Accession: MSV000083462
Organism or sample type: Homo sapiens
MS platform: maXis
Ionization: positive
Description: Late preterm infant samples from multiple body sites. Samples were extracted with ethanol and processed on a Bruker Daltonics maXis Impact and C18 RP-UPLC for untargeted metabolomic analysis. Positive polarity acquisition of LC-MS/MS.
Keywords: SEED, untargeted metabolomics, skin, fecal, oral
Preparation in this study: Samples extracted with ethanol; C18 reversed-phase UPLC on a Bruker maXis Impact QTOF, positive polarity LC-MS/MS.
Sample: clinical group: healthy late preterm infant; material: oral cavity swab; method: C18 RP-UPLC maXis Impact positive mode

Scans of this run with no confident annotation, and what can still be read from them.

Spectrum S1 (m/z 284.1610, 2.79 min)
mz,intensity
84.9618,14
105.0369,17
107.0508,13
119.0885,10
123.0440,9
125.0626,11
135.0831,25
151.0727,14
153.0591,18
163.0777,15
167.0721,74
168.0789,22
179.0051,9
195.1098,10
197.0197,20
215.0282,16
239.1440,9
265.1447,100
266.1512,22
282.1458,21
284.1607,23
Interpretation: Ranked ion formulas (unconfirmed): C13H22N3O4+ 0.59. If right, neutral C13H21N3O4, [M+H]+. Assuming C13H22N3O4+: main product ions: 266.1512 C13H20N3O3+, 167.0721 C9H11O3+, 151.0727 C4H11N2O4+, 123.0440 C7H7O2+, 107.0508 C7H7O+. Mass differences fit H2O to 266.1512.

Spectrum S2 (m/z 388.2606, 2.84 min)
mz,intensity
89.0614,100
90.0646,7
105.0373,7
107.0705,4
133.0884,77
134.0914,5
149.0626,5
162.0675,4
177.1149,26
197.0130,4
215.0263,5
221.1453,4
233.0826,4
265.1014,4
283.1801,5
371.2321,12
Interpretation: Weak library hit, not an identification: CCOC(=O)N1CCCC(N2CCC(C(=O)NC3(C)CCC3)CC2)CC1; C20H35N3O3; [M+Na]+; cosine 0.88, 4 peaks. Mass differences fit NH3 to 371.2321. Small ions: 89.0614 C4H9O2+. Commonly read as 89.0614 (polyethylene glycol unit), though other structures fit.

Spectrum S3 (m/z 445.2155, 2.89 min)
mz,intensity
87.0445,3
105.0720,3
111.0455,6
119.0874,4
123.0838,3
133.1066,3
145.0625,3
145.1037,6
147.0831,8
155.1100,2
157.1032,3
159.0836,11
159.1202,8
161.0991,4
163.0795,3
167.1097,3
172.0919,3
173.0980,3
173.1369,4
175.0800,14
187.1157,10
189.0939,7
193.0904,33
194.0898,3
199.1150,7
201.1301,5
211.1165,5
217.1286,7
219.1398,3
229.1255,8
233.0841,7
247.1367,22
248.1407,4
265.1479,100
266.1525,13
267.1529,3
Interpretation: Ranked ion formulas (unconfirmed): C24H33N2O4S+ 0.14.

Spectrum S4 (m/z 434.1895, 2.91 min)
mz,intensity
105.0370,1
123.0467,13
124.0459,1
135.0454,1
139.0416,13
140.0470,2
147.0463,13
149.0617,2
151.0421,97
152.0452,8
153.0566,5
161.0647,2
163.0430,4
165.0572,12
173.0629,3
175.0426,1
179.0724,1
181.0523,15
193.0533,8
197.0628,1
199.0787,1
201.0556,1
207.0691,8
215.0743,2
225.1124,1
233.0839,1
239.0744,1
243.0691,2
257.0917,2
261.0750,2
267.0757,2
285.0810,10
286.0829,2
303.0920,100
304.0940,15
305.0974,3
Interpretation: Ranked ion formulas (unconfirmed): C25H28N3O2S+ 0.11.

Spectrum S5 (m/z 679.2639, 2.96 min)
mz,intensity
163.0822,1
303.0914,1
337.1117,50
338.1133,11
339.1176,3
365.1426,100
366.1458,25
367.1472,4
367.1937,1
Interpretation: Ranked ion formulas (unconfirmed): C33H43O15+ 0.31.

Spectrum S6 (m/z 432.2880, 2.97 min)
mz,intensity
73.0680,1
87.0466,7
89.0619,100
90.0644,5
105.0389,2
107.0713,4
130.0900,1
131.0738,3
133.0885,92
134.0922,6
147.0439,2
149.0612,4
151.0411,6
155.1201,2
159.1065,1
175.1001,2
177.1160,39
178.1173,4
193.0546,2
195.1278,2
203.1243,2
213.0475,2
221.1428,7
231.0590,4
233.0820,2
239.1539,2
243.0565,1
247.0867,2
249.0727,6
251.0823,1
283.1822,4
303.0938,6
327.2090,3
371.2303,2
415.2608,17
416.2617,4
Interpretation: Tentative composition C24H38N3O4+. A better scan would help confirm this. (p = 0.73).
Assigned peaks: m/z 415.2608 C24H35N2O4+; m/z 107.0713 C4H11O3+

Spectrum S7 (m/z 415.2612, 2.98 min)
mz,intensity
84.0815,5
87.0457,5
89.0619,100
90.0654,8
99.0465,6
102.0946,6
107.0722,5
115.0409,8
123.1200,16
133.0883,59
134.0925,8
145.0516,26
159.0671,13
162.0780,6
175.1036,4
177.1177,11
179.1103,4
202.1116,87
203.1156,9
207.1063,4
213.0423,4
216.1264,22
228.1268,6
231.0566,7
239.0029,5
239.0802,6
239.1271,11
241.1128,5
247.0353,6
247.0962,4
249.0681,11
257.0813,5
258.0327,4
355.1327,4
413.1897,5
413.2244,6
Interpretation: Tentative composition C24H35N2O4+. Another ion of the same compound would help confirm this. (p = 0.53).
Assigned peaks: m/z 257.0813 C15H13O4+; m/z 239.1271 C13H19O4+; m/z 162.0780 C6H12NO4+; m/z 159.0671 C7H11O4+; m/z 145.0516 C6H9O4+; m/z 115.0409 C5H7O3+; m/z 107.0722 C4H11O3+; m/z 87.0457 C4H7O2+; m/z 84.0815 C5H10N+

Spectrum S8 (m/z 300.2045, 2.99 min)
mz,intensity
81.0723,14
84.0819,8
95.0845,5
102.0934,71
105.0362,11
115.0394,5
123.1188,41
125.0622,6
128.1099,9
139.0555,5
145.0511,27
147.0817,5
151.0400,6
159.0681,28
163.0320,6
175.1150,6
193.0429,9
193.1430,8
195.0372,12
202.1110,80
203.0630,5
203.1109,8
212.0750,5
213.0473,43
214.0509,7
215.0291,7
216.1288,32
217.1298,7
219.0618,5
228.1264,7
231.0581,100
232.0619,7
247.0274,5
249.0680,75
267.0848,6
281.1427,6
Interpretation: Small ions: 123.1188 C9H15+, 102.0934 C5H12NO+, 84.0819 C5H10N+.

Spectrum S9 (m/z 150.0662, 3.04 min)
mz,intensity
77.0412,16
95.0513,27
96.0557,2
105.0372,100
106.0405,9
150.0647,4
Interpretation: Ion C7H8N3O+, likely [M+H]+ of C7H7N3O; structure open. Much of the strong signal is not assigned to this ion.

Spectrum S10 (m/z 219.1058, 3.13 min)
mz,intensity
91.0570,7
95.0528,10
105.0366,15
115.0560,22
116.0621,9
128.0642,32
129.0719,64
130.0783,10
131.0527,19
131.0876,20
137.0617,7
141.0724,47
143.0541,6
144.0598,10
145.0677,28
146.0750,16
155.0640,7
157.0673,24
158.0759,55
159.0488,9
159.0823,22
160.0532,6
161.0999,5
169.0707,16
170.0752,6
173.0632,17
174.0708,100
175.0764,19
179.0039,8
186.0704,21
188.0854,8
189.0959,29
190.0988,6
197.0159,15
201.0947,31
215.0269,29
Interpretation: Ranked ion formulas (unconfirmed): C10H19O3S+ 0.78. Assuming C10H19O3S+: main product ions: 201.0947 C10H17O2S+, 189.0959 C9H17O2S+, 173.0632 C8H13O2S+, 161.0999 C8H17OS+, 159.0488 C7H11O2S+, 157.0673 C8H13OS+, 145.0677 C7H13OS+, 143.0541 C7H11OS+, 141.0724 C8H13S+, 131.0527 C6H11OS+, 105.0366 C4H9OS+, 91.0570 C4H11S+. Mass differences fit H2O to 201.0947, CH2O to 189.0959, C2H6O to 173.0632.

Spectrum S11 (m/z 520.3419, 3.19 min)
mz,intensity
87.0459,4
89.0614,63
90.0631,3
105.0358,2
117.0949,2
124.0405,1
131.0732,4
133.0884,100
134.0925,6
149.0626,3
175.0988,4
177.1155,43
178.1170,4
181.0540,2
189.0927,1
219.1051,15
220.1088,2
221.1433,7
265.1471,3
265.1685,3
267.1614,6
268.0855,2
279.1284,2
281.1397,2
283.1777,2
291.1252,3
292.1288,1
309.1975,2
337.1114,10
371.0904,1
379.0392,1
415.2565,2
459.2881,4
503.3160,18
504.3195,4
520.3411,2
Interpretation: Ranked ion formulas (unconfirmed): C28H46N3O6+ 0.10. Mass differences fit NH3 to 503.3160. Small ions: 89.0614 C4H9O2+. Commonly read as 89.0614 (polyethylene glycol unit), though other structures fit.

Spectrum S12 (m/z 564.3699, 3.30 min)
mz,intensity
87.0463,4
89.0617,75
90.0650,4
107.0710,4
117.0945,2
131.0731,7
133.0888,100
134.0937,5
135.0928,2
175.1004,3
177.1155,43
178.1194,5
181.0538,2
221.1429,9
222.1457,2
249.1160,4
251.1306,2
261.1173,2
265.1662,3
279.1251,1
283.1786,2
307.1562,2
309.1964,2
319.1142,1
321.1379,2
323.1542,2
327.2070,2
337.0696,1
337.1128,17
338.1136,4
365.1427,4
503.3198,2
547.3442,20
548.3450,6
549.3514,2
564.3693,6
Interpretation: Mass differences fit NH3 to 547.3442. Small ions: 89.0617 C4H9O2+. Commonly read as 89.0617 (polyethylene glycol unit), though other structures fit.

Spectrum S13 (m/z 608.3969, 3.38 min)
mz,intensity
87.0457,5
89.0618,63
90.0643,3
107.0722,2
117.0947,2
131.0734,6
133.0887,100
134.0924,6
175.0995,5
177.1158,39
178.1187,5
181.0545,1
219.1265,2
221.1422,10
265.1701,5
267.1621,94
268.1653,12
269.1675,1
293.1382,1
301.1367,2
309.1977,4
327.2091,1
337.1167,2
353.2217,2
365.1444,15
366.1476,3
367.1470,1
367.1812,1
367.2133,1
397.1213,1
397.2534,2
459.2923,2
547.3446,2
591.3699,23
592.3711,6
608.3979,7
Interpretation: Mass differences fit NH3 to 591.3699. Small ions: 89.0618 C4H9O2+. Commonly read as 89.0618 (polyethylene glycol unit), though other structures fit.

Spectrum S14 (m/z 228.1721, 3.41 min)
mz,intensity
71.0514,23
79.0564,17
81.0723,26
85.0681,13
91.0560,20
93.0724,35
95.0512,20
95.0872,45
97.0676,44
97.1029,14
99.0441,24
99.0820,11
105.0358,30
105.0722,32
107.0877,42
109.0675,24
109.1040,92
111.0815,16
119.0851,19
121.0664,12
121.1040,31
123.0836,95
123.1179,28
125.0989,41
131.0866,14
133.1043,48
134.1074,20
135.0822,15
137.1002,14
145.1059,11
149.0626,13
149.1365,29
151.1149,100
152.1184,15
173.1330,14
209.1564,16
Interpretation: Small ions: 123.1179 C9H15+, 97.1029 C7H13+, 95.0872 C7H11+, 95.0512 C6H7O+.

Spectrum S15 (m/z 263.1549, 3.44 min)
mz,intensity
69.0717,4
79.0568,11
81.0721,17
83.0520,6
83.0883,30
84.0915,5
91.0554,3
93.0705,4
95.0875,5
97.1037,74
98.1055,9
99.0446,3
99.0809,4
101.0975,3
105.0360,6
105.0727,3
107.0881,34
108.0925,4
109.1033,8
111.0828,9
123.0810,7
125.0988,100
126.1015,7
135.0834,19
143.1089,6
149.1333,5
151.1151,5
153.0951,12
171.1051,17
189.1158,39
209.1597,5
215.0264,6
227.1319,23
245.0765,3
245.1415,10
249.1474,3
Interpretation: Mass differences fit 2 H2O to 227.1319. Small ions: 95.0875 C7H11+.

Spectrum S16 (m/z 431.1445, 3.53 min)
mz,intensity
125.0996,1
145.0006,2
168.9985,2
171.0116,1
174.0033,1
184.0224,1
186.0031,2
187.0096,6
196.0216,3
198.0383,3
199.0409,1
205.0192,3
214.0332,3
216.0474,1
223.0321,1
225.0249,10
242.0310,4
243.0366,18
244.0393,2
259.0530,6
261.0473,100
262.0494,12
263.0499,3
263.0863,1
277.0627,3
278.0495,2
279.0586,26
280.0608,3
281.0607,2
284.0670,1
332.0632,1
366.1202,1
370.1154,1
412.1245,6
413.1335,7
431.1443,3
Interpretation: Reads as metal adduct ion. (p = 0.59)
